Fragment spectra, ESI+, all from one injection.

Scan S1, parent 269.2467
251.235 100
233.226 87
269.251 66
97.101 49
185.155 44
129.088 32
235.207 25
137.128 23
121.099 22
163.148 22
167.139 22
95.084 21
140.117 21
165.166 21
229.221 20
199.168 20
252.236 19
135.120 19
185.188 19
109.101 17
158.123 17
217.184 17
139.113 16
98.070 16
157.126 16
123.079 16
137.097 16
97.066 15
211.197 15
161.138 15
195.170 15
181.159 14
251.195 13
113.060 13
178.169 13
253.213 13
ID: Losses from the precursor: H2O to 251.235, 2 H2O to 233.226. Formula candidates: C17H33O2+ (37% of fragment height). Assuming C17H33O2+: fragments: 251.235 C17H31O+, 233.226 C17H29+, 199.168 C12H23O2+, 181.159 C12H21O+, 137.097 C9H13O+, 113.060 C6H9O2+, 109.101 C8H13+, 97.101 C7H13+, 95.084 C7H11+. RT = 6.3 min

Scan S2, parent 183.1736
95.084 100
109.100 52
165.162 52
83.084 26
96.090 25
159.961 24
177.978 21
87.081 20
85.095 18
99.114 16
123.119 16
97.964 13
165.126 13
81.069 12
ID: Ion formula C12H23O+; adduct and structure open. This scan alone may not settle the call. Some main peaks are unassigned, so the spectrum may be mixed. RT = 6.3 min

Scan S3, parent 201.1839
201.185 100 C12H25O2+ precursor
89.060 12
103.074 9 C5H11O2+ (C7H14 lost)
117.091 3 C6H13O2+ (C6H12 lost)
95.086 2 C7H11+
173.118 2
104.075 2
183.170 2
101.059 2 C5H9O2+
109.098 2
107.085 2 C8H11+ (C4H14O2 lost)
125.091 2
131.110 2
145.125 2
97.101 2 C7H13+
88.077 1
139.105 1
181.153 1
115.978 1
135.116 1 C10H15+ (C2H10O2 lost)
110.954 1
163.146 1
ID: C12H25O2+; most likely C12H24O2 as [M+H]+. No structure assigned. This scan alone may not settle the call. Estimated probability 0.90. RT = 6.3 min

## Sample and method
Organism: Homo sapiens
Mass spectrometer: maXis
Preparation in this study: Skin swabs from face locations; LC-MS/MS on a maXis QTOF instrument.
Run details: time: day 14, 84 hours after use; material: facial skin swab; treatment: Colgate facial cleanser
Data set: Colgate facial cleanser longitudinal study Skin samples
